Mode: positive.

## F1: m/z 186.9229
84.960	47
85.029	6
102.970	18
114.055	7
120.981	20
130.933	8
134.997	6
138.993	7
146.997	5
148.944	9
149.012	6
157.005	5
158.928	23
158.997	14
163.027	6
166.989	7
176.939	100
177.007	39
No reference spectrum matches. No confident formula. Neutral losses: CO to 158.928. RT 56 s.

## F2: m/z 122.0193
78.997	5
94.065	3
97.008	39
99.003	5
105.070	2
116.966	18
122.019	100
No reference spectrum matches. No confident formula. RT 169 s.

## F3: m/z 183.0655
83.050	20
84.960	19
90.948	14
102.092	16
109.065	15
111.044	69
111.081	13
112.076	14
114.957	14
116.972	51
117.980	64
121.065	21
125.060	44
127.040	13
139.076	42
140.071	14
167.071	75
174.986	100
Ion formula C9H11O4+; adduct and structure open. RT 209 s.

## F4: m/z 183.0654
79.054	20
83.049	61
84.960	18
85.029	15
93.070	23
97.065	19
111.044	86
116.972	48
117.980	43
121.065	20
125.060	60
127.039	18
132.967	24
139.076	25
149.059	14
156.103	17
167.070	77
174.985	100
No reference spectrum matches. No confident formula. Neutral losses: CO2 to 139.076, C3H2O3 to 97.065. Fragments with one fitting formula: 93.070 C7H9+, 85.029 C4H5O2+, 83.049 C5H7O+, 79.054 C6H7+. RT 246 s.

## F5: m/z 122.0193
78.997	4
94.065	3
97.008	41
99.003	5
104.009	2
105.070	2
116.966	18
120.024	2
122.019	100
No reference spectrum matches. No confident formula. RT 282 s.

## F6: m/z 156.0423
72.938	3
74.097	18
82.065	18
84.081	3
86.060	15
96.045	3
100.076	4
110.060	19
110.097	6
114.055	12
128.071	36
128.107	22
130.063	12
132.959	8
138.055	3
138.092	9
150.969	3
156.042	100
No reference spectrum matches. No confident formula. RT 290 s.

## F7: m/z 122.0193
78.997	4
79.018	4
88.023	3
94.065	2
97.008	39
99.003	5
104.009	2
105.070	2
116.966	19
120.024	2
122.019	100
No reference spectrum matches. No confident formula. RT 354 s.

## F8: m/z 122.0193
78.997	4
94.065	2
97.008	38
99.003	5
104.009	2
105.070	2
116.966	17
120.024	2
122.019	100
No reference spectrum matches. No confident formula. RT 374 s.

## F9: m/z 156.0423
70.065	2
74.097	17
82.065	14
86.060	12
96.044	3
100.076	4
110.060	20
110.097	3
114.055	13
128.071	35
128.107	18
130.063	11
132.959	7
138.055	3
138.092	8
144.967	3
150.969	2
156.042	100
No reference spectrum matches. No confident formula. RT 377 s.

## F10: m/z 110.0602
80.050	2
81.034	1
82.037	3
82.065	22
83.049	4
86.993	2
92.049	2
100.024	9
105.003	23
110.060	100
Ion formula C6H8NO+; adduct and structure open. RT 405 s.

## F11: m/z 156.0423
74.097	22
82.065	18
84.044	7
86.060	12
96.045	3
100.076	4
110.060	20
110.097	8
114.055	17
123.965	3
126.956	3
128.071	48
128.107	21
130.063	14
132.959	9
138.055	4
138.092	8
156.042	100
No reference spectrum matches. No confident formula. Fragments with one fitting formula: 84.044 C4H6NO+. RT 428 s.

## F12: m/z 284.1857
81.070	47	C6H9+
84.081	23	C5H10N+
89.060	13
95.086	7	C7H11+
99.044	16	C5H7O2+
101.024	7	C4H5O3+
102.092	15	C5H12NO+
123.117	60	C9H15+
133.086	6
143.094	11
145.050	62	C6H9O4+
184.134	6	C10H18NO2+
202.108	100	C9H16NO4+ (loss of C6H10)
203.111	7
228.124	6	C11H18NO4+ (loss of C4H8)
239.149	7
243.147	50
284.186	80	precursor
Best ion formula, uncertain: C15H26NO4+. (p = 0.68). RT 468 s.

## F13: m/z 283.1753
89.060	100	C4H9O2+ from *CCOCCO
133.086	42	C6H13O3+ from *CCOCCOCCO
177.112	9	C8H17O4+ from *CCOCCOCCOCCO
283.174	5	precursor
Likely Hexaethylene glycol, OCCOCCOCCOCCOCCOCCO (C12H26O7, [M+H]+). Class: Organooxygen compounds. (p = 0.82). RT 474 s.
Chance of each structure for C12H26O7 [M+H]+: 0.82 Hexaethylene glycol, OCCOCCOCCOCCOCCOCCO | 0.18 something else

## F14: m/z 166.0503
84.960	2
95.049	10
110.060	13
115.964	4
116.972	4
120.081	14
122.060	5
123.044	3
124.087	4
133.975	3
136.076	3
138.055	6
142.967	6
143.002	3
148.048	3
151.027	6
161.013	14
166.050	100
Ion formula C8H8NO3+; adduct and structure open. RT 480 s.

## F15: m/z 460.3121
81.070	13	C6H9+
84.081	17
89.060	12	C4H9O2+
102.092	100
123.117	18	C9H15+
133.086	12	C6H13O3+
442.295	9
460.313	25	precursor
Best ion formula, uncertain: C20H46NO10+. Class: Organooxygen compounds. (p = 0.76). RT 492 s.

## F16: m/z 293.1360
79.055	5	C6H7+
81.070	8	C6H9+
91.054	2	C7H7+
93.070	5	C7H9+
95.049	4	C6H7O+
95.086	4	C7H11+
105.070	5	C8H9+
107.086	7	C8H11+
109.065	2	C7H9O+
119.086	4	C9H11+
121.101	4	C9H13+
133.101	2	C10H13+
149.097	4	C10H13O+
191.104	2	C10H16NaO2+
235.095	6	C11H16NaO4+ (loss of C3H6O)
275.125	34	C14H20NaO4+ (loss of H2O)
275.200	13
293.136	100	precursor
Best ion formula, uncertain: C14H22NaO5+. (p = 0.79). RT 535 s.

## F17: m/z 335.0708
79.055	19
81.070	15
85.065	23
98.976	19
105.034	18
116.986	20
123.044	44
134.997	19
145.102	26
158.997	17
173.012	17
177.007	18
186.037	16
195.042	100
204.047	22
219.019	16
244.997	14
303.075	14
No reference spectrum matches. No confident formula. Fragments with one fitting formula: 145.102 C11H13+, 85.065 C5H9O+, 81.070 C6H9+, 79.055 C6H7+. RT 553 s.

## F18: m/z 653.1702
229.084	4
269.099	7
271.042	4
311.110	24
355.100	19
391.136	5
433.148	47	C22H25O9+
477.138	100	C23H25O11+
609.178	6
653.170	23	precursor
Best ion formula, uncertain: C29H33O17+. This scan alone may not settle the call. (p = 0.74). RT 555 s.

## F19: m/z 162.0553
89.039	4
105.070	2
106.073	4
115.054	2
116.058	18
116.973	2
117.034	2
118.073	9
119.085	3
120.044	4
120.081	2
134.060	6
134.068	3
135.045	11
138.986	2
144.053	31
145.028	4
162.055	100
Best ion formula, uncertain: C9H8NO2+. RT 557 s.

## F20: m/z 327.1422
81.070	7	C6H9+
87.044	5	C4H7O2+
93.070	11	C7H9+
95.086	11	C7H11+
111.081	5	C7H11O+
115.076	5	C6H11O2+
121.065	5	C8H9O+
123.042	8
135.117	4	C10H15+
139.075	7	C8H11O2+
177.128	7	C12H17O+
195.139	11	C12H19O2+
213.074	11
241.144	13	C13H21O4+ (loss of C3H2O3)
253.105	4
309.131	7
310.346	6
327.142	100	precursor
Best ion formula, uncertain: C16H23O7+. (p = 0.78). RT 574 s.

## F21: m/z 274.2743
70.066	7	C4H8N+
71.086	1	C5H11+
84.960	2
88.076	13	C4H10NO+
102.092	4	C5H12NO+
106.086	8	C4H12NO2+
201.128	2
202.087	3
213.115	1
228.138	5
246.149	20
256.263	7	C16H34NO+ (loss of H2O)
274.274	100	precursor
Ion formula C16H36NO2+; adduct and structure open. (p = 0.99). RT 576 s.

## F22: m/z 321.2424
79.055	48	C6H7+
81.070	44	C6H9+
91.054	28	C7H7+
93.070	36	C7H9+
95.086	36	C7H11+
97.065	49	C6H9O+
97.101	22	C7H13+
105.070	37	C8H9+
107.086	67	C8H11+
119.086	34	C9H11+
121.101	25	C9H13+
125.096	26	C8H13O+
133.101	24	C10H13+
135.081	20	C9H11O+
147.117	21	C11H15+
149.096	39	C10H13O+
275.201	100	C18H27O2+ (loss of C2H6O)
321.242	31	precursor
Tentatively the lipid FA 18:4;O ethyl ester (C20H32O3, [M+H]+). (p = 0.69). RT 608 s.

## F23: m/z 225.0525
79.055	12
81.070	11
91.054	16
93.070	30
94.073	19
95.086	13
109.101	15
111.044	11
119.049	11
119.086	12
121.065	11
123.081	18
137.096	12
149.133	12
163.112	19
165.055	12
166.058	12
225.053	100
Ion formula C12H10NaO3+; adduct and structure open. Another ion of the same compound would help confirm this. RT 613 s.

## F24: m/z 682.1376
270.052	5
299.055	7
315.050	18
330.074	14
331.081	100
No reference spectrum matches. Candidate ion formulas, none certain: C25H33NO19P+ (100% of fragment height); C30H29NNaO16+ (100% of fragment height). RT 623 s.

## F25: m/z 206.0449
132.045	12	C8H6NO+ (loss of C2H2O3)
178.050	100	C9H8NO3+ (loss of CO)
206.045	60	precursor
[M+H]+ of C10H7NO4; a weak lead is xanthurenic acid, O=C(O)c1cc(O)c2cccc(O)c2n1 or something close to it. Class: Quinolines and derivatives. (p = 0.60). RT 633 s.
Chance of each structure for C10H7NO4 [M+H]+: 0.42 xanthurenic acid, O=C(O)c1cc(O)c2cccc(O)c2n1 | 0.07 5-hydroxy-1-oxo-2H-isoquinoline-3-carboxylic acid, O=C(O)c1cc2c(O)cccc2c(=O)[nH]1 | 0.05 (8-hydroxy-4-oxo-1H-quinolin-2-yl) formate, O=COc1cc(=O)c2cccc(O)c2[nH]1 | 0.04 6-hydroxykynurenic acid, O=C(O)c1cc(=O)c2cc(O)ccc2[nH]1 | 0.42 something else

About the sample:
Sample origin: Solanum lycopersicum
Mass spectrometer: Q Exactive
Extract: moist swab (50% ethanol)
Material: Surface
Method: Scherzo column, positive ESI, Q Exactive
Title: Tomato Endophyte Positive Mode
MassIVE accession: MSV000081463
